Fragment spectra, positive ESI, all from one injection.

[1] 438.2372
119.0504; I=7,
120.0816; I=4,
129.1026; I=4 (C6H13N2O+),
147.0429; I=100 (C9H7O2+),
148.0481; I=10,
183.1459; I=8,
204.1022; I=51 (C12H14NO2+),
205.1162; I=5,
211.1433; I=4,
215.1384; I=4,
221.1246; I=4,
229.1511; I=4,
275.1739; I=14 (C16H23N2O2+),
292.1989; I=8,
337.2488; I=3
Annotation?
[M+H]+ of C25H31N3O4; a weak lead is Dicoumaroyl Spermidine, O=C(C=Cc1ccc(O)cc1)NCCCCNCCCNC(=O)C=Cc1ccc(O)cc1 or something close to it. Confidence 0.60. Elutes at 4.0 min.
Possible structures for C25H31N3O4 [M+H]+ (probability): Dicoumaroyl Spermidine, O=C(C=Cc1ccc(O)cc1)NCCCCNCCCNC(=O)C=Cc1ccc(O)cc1: 0.50 | O=C1CC(c2ccc(O)cc2)NCCCN(C(=O)C=Cc2ccc(O)cc2)CCCCN1: 0.09 | O=C1CC(c2ccc(O)cc2)NCCCCN(C(=O)C=Cc2ccc(O)cc2)CCCN1 (in silico): 0.03 | something else: 0.38

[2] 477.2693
121.1011; I=18 (C9H13+),
126.0221; I=100,
145.1023; I=21,
147.1151; I=29,
159.1163; I=38 (C12H15+),
161.1316; I=38 (C12H17+),
173.1311; I=36 (C13H17+),
175.1095; I=18 (C10H13N3+•),
177.1255; I=26 (C10H15N3+•),
185.1331; I=21 (C14H17+),
187.1453; I=52,
199.1468; I=32 (C15H19+),
208.0605; I=23 (C10H10NO4+),
213.1643; I=19 (C16H21+),
319.2410; I=32,
337.2521; I=54 (C22H31N3+•),
355.2594; I=23,
462.2713; I=26
Identity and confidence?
Likely formula C24H36N4O6 ([M+H]+, ion C24H37N4O6+). Confidence 0.76. Elutes at 4.1 min.

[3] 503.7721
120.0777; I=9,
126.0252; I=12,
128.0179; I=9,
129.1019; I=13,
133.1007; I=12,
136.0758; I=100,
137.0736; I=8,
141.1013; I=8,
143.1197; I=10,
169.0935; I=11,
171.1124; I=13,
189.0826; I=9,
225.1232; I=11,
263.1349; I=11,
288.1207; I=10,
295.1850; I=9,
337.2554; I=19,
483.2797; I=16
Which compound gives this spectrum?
Fragments with one fitting formula: 136.0758 C8H10NO+, 133.1007 C10H13+. Formula: undetermined. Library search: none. Elutes at 4.1 min.

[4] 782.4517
169.0977; I=3,
215.1437; I=4,
337.2502; I=6 (C24H33O+),
462.2658; I=31,
463.2665; I=9,
480.2769; I=100,
481.2818; I=26,
482.2680; I=11,
496.2727; I=3,
498.2871; I=23,
499.2938; I=5 (C23H47O9S+),
514.2866; I=5,
516.2937; I=18 (C29H42NO7+),
520.2817; I=3,
521.2718; I=4,
533.3221; I=4,
538.2850; I=39 (C28H44NO7S+),
539.2827; I=8 (C28H43O10+)
Identity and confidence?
Tentative composition C41H68NO11S+. This scan alone may not settle the call. Confidence 0.69. Elutes at 4.1 min.
Possible structures for C41H67NO11S [M+H]+ (probability): CC(CCC(=O)NCCS(=O)(=O)O)C1CCC2C3C(OC4OC5OC6(C)CCC7C(C)CCC(C4C)C57OO6)CC4CC(O)CCC4(C)C3CC(O)C12C: 0.10 | CC(CCC(=O)NCCS(=O)(=O)O)C1CCC2C3C(O)CC4CC(OC5OC6OC7(C)CCC8C(C)CCC(C5C)C68OO7)CCC4(C)C3CC(O)C12C: 0.10 | CC(CCC(=O)NCCS(=O)(=O)O)C1CCC2C3C(O)C(O)C4CC(OC5OC6OC7(C)CCC8C(C)CCC(C5C)C68OO7)CCC4(C)C3CCC12C: 0.08 | something else: 0.72

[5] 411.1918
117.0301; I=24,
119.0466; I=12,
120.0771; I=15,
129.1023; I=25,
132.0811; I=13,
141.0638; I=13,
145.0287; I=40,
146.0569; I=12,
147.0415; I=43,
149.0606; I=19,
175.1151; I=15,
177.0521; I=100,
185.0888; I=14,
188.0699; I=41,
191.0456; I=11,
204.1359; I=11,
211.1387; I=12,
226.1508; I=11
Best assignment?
Ion formula C23H27N2O5+; adduct and structure open. This scan alone may not settle the call. Elutes at 4.2 min.

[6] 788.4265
197.1274; I=27 (C10H17N2O2+),
215.1408; I=26 (C13H17N3+•),
231.1090; I=24,
242.1453; I=43,
272.1591; I=100 (C12H22N3O4+),
299.1647; I=25,
361.2245; I=21,
370.2087; I=62,
387.1586; I=29,
389.2176; I=21,
419.2268; I=67,
463.2639; I=21,
472.2566; I=44,
480.2795; I=23,
489.2795; I=59,
517.2733; I=86,
518.2785; I=27,
788.4230; I=50 (C37H58N9O10+ (precursor))
Identity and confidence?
Tentative composition C37H58N9O10+. Confidence 0.53. Elutes at 4.3 min.

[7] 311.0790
84.0809; I=6 (C5H10N+),
92.0493; I=26 (C6H6N+ (piece *c1ccc(N)cc1)),
93.0523; I=9,
108.0442; I=97 (C6H6NO+),
110.0723; I=7,
127.0486; I=7,
141.0519; I=21 (C5H7N3O2+•),
154.0588; I=29,
155.0614; I=6,
156.0117; I=20 (C6H6NO2S+ (piece *S(=O)(=O)c1ccc(N)cc1)),
156.0759; I=100 (C6H10N3O2+ (piece *Nc1cc(OC)nc(OC)n1)),
157.0457; I=7,
157.0802; I=17,
173.0584; I=23,
218.0263; I=6 (C11H8NO2S+ (CH7N3O2 lost)),
230.0774; I=9,
231.0835; I=6,
245.1007; I=10
Which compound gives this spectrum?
[M+H]+ of C12H14N4O4S, probably Sulfadimethoxine, COc1cc(NS(=O)(=O)c2ccc(N)cc2)nc(OC)n1. Confidence 0.75. Elutes at 4.3 min.
Possible structures for C12H14N4O4S [M+H]+ (probability): Sulfadimethoxine, COc1cc(NS(=O)(=O)c2ccc(N)cc2)nc(OC)n1: 0.75 | sulphamoprine, COc1cc(OC)nc(NS(=O)(=O)c2ccc(N)cc2)n1: 0.09 | Sulfadoxine, COc1ncnc(NS(=O)(=O)c2ccc(N)cc2)c1OC: 0.05 | something else: 0.11

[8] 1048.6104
215.1378; I=10 (C10H19N2O3+),
337.2490; I=14,
462.2655; I=100,
463.2661; I=36,
464.2586; I=13,
480.2749; I=77,
481.2783; I=21,
482.2747; I=8,
498.2852; I=77,
499.2838; I=28,
500.2854; I=9,
516.2939; I=73,
517.2991; I=25,
518.2913; I=8,
538.2775; I=11,
1031.5767; I=30,
1032.5917; I=9,
1033.5908; I=9
What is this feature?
Tentative composition C52H94N3O14S2+. This ion alone may not settle the call. Confidence 0.89. Elutes at 4.4 min.

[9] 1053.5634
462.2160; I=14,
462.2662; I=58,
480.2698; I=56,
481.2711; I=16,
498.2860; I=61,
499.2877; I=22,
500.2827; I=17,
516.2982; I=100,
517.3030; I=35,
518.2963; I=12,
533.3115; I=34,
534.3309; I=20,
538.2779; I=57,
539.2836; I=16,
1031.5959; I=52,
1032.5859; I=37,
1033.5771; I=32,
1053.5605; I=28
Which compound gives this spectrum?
Ion formula C52H90N2NaO14S2+; adduct and structure open. This scan alone may not settle the call. Confidence 0.98. Elutes at 4.6 min.

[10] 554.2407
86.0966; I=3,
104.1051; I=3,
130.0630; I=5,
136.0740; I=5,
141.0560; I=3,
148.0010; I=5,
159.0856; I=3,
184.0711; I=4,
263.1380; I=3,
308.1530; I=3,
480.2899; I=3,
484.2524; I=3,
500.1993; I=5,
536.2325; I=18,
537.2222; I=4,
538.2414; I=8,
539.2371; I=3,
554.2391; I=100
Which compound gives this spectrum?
Neutral losses: H2O to 536.2325. Fragments with one fitting formula: 86.0966 C5H12N+. Formula: undetermined. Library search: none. Elutes at 4.6 min.

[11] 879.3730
177.0519; I=100 (C8H7N3O2+•),
178.0582; I=7,
200.1364; I=6,
248.1228; I=7 (C9H18N3O5+),
265.1497; I=8 (C9H21N4O5+),
323.0879; I=20 (C14H15N2O7+),
337.2492; I=6 (C19H33N2O3+),
411.1863; I=14,
412.1860; I=7 (C22H26N3O5+),
439.1824; I=51,
440.1845; I=19,
462.2632; I=22,
463.2607; I=7,
480.2679; I=12,
587.2372; I=10,
588.2294; I=8,
615.2264; I=50,
616.2330; I=18
Which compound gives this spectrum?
Likely formula C48H54N4O12 ([M+H]+, ion C48H55N4O12+). Confidence 0.70. Elutes at 4.6 min.

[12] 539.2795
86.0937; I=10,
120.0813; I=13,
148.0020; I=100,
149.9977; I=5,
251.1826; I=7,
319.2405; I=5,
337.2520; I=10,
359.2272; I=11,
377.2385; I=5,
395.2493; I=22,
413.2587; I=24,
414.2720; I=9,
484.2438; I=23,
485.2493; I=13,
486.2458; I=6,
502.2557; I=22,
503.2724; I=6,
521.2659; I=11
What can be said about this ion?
Neutral losses: 3 H2O to 485.2493. Fragments with one fitting formula: 120.0813 C8H10N+. Ranked ion formulas (unconfirmed): C30H37F2N4O3+, score 0.11. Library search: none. Elutes at 4.7 min.

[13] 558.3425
126.0214; I=86 (C2H8NO3S+),
133.1003; I=49 (C10H13+),
147.1164; I=55 (C11H15+),
157.1013; I=39 (C12H13+),
159.1155; I=66 (C12H15+),
161.1309; I=48 (C12H17+),
175.1479; I=41 (C13H19+),
199.1459; I=67,
213.1622; I=37 (C16H21+),
253.1941; I=64 (C19H25+),
269.1888; I=75 (C19H25O+),
349.2889; I=40 (C26H37+),
367.2979; I=53 (C26H39O+),
377.2799; I=100,
395.2941; I=69,
502.2957; I=62,
504.3133; I=73 (C29H46NO4S+ (3 H2O lost)),
520.3101; I=37
Which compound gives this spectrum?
Likely formula C29H51NO7S ([M+H]+, ion C29H52NO7S+). Likely class: Steroids and steroid derivatives. This scan alone may not settle the call. Confidence 0.81. Elutes at 4.8 min.

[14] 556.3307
126.0232; I=52,
145.1013; I=37 (C11H13+),
159.1182; I=60,
161.1329; I=42 (C12H17+),
175.1500; I=39 (C10H23S+),
199.1470; I=40 (C15H19+),
253.1968; I=60 (C16H29S+),
267.2124; I=41 (C17H31S+),
269.1900; I=56 (C19H25O+),
349.2893; I=37,
367.2996; I=46,
377.2838; I=87,
378.2901; I=43,
379.3040; I=42,
395.2941; I=100,
502.3039; I=78,
504.3122; I=49,
554.2446; I=42
What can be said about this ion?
Likely formula C29H49NO7S ([M+H]+, ion C29H50NO7S+). Confidence 0.82. Elutes at 4.9 min.
Possible structures for C29H49NO7S [M+H]+ (probability): CC(=CCCC(C)C1CCC2C3C(O)C(O)C4CC(O)CCC4(C)C3CCC12C)C(=O)NCCS(=O)(=O)O (in silico): 0.07 | CC(CCCC(C)C1CCC2C3C(=O)CC4CC(O)CCC4(C)C3CC(O)C12C)C(=O)NCCS(=O)(=O)O (in silico): 0.03 | something else: 0.90

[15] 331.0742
105.0698; I=3,
147.1183; I=3,
159.0241; I=9,
166.0634; I=8,
167.0690; I=4,
182.0581; I=15 (C9H10O4+•),
184.0746; I=5 (C12H10NO+),
194.0561; I=10,
200.0530; I=6 (C12H10NS+),
228.0471; I=100 (C13H10NOS+),
229.0541; I=13 (C13H11NOS+•),
230.0498; I=3
What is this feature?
Tentative composition C16H15N2O4S+. Confidence 0.64. Elutes at 4.9 min.

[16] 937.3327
299.1388; I=71 (C17H19N2O3+),
300.1427; I=15,
301.1416; I=3,
464.2845; I=15,
465.2813; I=7,
475.1736; I=100,
476.0911; I=3,
476.1749; I=33,
477.1821; I=6
Identity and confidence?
[M+H]+ of C45H52N4O18; a weak lead is Bilirubin diglucuronide, C=CC1=C(C)C(=Cc2[nH]c(Cc3[nH]c(C=C4NC(=O)C(C)=C4C=C)c(C)c3CCC(=O)OC3OC(C(=O)O)C(O)C(O)C3O)c(CCC(=O)OC3OC(C(=O)O)C(O)C(O)C3O)c2C)NC1=O or something close to it. Likely class: Tetrapyrroles and derivatives. Confidence 0.52. Elutes at 5.0 min.
Possible structures for C45H52N4O18 [M+H]+ (probability): Bilirubin diglucuronide, C=CC1=C(C)C(=Cc2[nH]c(Cc3[nH]c(C=C4NC(=O)C(C)=C4C=C)c(C)c3CCC(=O)OC3OC(C(=O)O)C(O)C(O)C3O)c(CCC(=O)OC3OC(C(=O)O)C(O)C(O)C3O)c2C)NC1=O: 0.30 | C=CC1=C(C)C(OC(=O)C2OC(O)C(O)C(O)C2O)=NC1=Cc1[nH]c(Cc2[nH]c(C=C3N=C(OC(=O)C4OC(O)C(O)C(O)C4O)C(C=C)=C3C)c(C)c2CCC(=O)O)c(CCC(=O)O)c1C: 0.04 | something else: 0.66

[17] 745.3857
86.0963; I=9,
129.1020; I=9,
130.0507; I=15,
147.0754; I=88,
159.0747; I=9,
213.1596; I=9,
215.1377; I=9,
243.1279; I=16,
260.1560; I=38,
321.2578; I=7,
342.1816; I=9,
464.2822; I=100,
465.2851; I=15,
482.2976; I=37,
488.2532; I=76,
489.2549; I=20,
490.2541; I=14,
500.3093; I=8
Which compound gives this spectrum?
Fragments with one fitting formula: 147.0754 C5H11N2O3+, 86.0963 C5H12N+. Formula: undetermined. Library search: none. Elutes at 5.0 min.

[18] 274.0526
115.0537; I=10 (C9H7+),
141.0670; I=12,
153.0536; I=5 (C8H9O3+),
154.0652; I=21 (C11H8N+),
155.0622; I=6,
159.0243; I=6,
166.0648; I=29 (C12H8N+),
167.0736; I=12 (C12H9N+•),
168.0838; I=6,
182.0595; I=25 (C12H8NO+ (C2H4O2S lost)),
183.0642; I=5,
184.0742; I=11 (C12H10NO+ (C2H2O2S lost)),
185.0336; I=6,
194.0588; I=17 (C13H8NO+ (CH4O2S lost)),
195.0631; I=5,
200.0534; I=11 (C12H10NS+ (C2H2O3 lost)),
213.0250; I=8,
228.0474; I=100 (C13H10NOS+ (CH2O2 lost))
Best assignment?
Likely formula C14H11NO3S ([M+H]+, ion C14H12NO3S+). Confidence 0.79. Elutes at 5.0 min.

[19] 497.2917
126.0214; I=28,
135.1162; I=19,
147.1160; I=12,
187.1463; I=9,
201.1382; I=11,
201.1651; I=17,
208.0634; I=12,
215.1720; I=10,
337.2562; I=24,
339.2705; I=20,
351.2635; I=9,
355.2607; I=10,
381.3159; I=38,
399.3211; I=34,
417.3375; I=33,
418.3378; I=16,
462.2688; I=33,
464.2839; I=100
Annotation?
Tentative composition C27H45O6S+. Much of the strong signal is not assigned to this ion. Elutes at 5.1 min.

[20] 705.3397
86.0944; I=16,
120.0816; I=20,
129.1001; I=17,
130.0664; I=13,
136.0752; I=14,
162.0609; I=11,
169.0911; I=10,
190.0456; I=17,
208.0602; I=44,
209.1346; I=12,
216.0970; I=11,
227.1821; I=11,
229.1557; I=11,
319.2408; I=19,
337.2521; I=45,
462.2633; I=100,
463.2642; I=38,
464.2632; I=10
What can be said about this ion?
Fragments with one fitting formula: 120.0816 C8H10N+. Formula: undetermined. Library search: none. Elutes at 5.2 min.

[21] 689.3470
110.0705; I=8,
120.0819; I=8,
126.0223; I=9 (C2H8NO3S+),
129.1015; I=22 (C6H13N2O+),
146.0591; I=14 (C9H8NO+),
174.0549; I=15 (C10H8NO2+),
192.0637; I=35 (C10H10NO3+),
208.0625; I=10 (C7H14NO4S+),
209.1299; I=12 (C8H21N2O2S+),
227.1424; I=14 (C16H19O+),
228.1464; I=8,
319.2425; I=15,
337.2514; I=57,
338.2545; I=19,
339.2555; I=10,
462.1896; I=8,
462.2668; I=100,
463.2669; I=29
Annotation?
Tentative composition C36H53N2O9S+. Confidence 0.53. Elutes at 5.4 min.
Possible structures for C36H52N2O9S [M+H]+ (probability): CC(CCC(=O)NCCS(=O)(=O)O)C1CCC2C3C(O)CC4CC(OC(=O)CC5C(=O)Nc6ccccc65)CCC4(C)C3CC(O)C12C (in silico): 0.16 | something else: 0.84

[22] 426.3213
105.0702; I=7 (C8H9+),
133.1001; I=6 (C10H13+),
145.0986; I=9,
147.1150; I=10,
159.1176; I=8,
173.1309; I=7 (C13H17+),
199.1465; I=10 (C15H19+),
209.1327; I=7 (C16H17+),
213.1652; I=18,
227.1777; I=10 (C17H23+),
245.1544; I=12,
247.1671; I=10,
254.2007; I=7,
259.1680; I=6,
273.1854; I=7,
337.2525; I=7 (C24H33O+ (H11NO4 lost)),
355.2639; I=100 (C24H35O2+ (H9NO3 lost)),
356.2658; I=28
Which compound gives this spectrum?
Likely cholic acid, CC(CCC(=O)O)C1CCC2C3C(O)CC4CC(O)CCC4(C)C3CC(O)C12C or a close isomer (C24H40O5, [M+NH4]+). Likely class: Steroids and steroid derivatives. This scan alone may not settle the call. Confidence 0.83. Elutes at 5.4 min.
Possible structures for C24H40O5 [M+NH4]+ (probability): cholic acid, CC(CCC(=O)O)C1CCC2C3C(O)CC4CC(O)CCC4(C)C3CC(O)C12C: 0.10 | avicholic acid, CC(CCC(=O)O)C1C(O)CC2C3C(O)CC4CC(O)CCC4(C)C3CCC21C: 0.05 | 1beta,3alpha,7alpha-Trihydroxy-5beta-cholan-24-oic Acid, CC(CCC(=O)O)C1CCC2C3C(O)CC4CC(O)CC(O)C4(C)C3CCC12C: 0.05 | 3alpha,7beta,21chi-Trihydroxy-5beta-cholan-24-oic Acid, CC12CCC(O)CC1CC(O)C1C2CCC2(C)C(C(CO)CCC(=O)O)CCC12: 0.03 | CC(C(=O)O)C(C)C1CCC2C3C(O)CC4CC(O)CCC4(C)C3CC(O)C12C: 0.03 | something else: 0.74

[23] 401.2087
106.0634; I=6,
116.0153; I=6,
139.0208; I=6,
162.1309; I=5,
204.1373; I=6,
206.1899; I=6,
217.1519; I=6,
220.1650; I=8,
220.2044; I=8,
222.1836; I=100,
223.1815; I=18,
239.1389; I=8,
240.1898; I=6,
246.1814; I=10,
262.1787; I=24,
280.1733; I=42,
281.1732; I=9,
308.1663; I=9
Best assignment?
Ranked ion formulas (unconfirmed): C19H33N2O5S+, score 0.12. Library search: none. Elutes at 5.4 min.

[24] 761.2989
299.1367; I=100 (C17H19N2O3+),
300.1385; I=17,
475.1678; I=43,
476.1703; I=12,
583.2445; I=3
What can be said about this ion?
[M+H]+ of C39H44N4O12; a weak lead is Bilirubin glucuronide, C=CC1=C(C)C(=Cc2[nH]c(Cc3[nH]c(C=C4NC(=O)C(C)=C4C=C)c(C)c3CCC(=O)O)c(CCC(=O)OC3OC(C(=O)O)C(O)C(O)C3O)c2C)NC1=O or something close to it. Confidence 0.52. Elutes at 5.6 min.
Possible structures for C39H44N4O12 [M+H]+ (probability): Bilirubin glucuronide, C=CC1=C(C)C(=Cc2[nH]c(Cc3[nH]c(C=C4NC(=O)C(C)=C4C=C)c(C)c3CCC(=O)O)c(CCC(=O)OC3OC(C(=O)O)C(O)C(O)C3O)c2C)NC1=O: 0.23 | mono(glucosyluronic acid)bilirubin, C=CC1=C(C)C(=Cc2[nH]c(Cc3[nH]c(C=C4NC(=O)C(C)=C4C=C)c(C)c3CCC(=O)OC3OC(C(=O)O)C(O)C(O)C3O)c(CCC(=O)O)c2C)NC1=O: 0.21 | C=CC1=C(C)C(=Cc2[nH]c(Cc3[nH]c(C=C4NC(=O)C(C)=C4C=C)c(C)c3CCC(=O)O)c(CCC(=O)OC3C(O)C(O)OC(C(=O)O)C3O)c2C)NC1=O: 0.03 | C=CC1=C(C)C(=Cc2[nH]c(Cc3[nH]c(C=C4NC(=O)C(C)=C4C=C)c(C)c3CCC(=O)O)c(CCC(=O)OC3C(O)OC(C(=O)O)C(O)C3O)c2C)NC1=O: 0.03 | something else: 0.50

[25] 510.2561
95.0876; I=9,
129.0681; I=8,
130.0849; I=5 (C6H12NO2+),
135.1185; I=5,
138.0503; I=20,
159.0990; I=5,
165.0877; I=7,
251.1409; I=11,
254.1189; I=7,
281.1246; I=12 (C15H18N2NaO2+),
300.1227; I=24 (C17H18NO4+),
300.1601; I=5 (C18H22NO3+),
367.0982; I=5,
367.1980; I=17 (C20H28N2NaO3+),
413.2016; I=52 (C21H30N2NaO5+ (C5H7NO lost)),
414.2059; I=22,
482.2736; I=8,
510.2546; I=100 (C26H37N3NaO6+ (precursor))
What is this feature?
Tentative composition C26H37N3NaO6+. This ion alone may not settle the call. Confidence 0.78. Elutes at 5.7 min.

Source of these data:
Species: Mus musculus
Mass spectrometer: maXis
Health: healthy
Treatment: gavage of phenylalanocholic, leucocholic and tyrosocholic acid mix
Extract: methanol-water (7:3)
Method: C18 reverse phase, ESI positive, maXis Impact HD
Material: jejunum
Background: antibiotic treated (ampicillin, vancomycin, neomycin, metronidazole)
Title: Antibiotic Mice All Tissue
